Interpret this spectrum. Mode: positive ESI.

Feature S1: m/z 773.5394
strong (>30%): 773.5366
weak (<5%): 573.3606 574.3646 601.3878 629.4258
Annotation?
Tentatively CCCCCCCCCCCC(=O)OCCOCCOCCOCCOCCOCCOCCOCCOCCOC(=O)CCCCCCCCC or a related isomer (C40H78O12, [M+Na]+). This ion alone may not settle the call. Estimated probability 0.69. Retention time: 11.4 min.
Peaks: m/z 573.3606 C28H54NaO10+; m/z 773.5366 precursor

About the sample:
Source given for the study: environmental samples
Instrument: LTQ Orbitrap Elite
Study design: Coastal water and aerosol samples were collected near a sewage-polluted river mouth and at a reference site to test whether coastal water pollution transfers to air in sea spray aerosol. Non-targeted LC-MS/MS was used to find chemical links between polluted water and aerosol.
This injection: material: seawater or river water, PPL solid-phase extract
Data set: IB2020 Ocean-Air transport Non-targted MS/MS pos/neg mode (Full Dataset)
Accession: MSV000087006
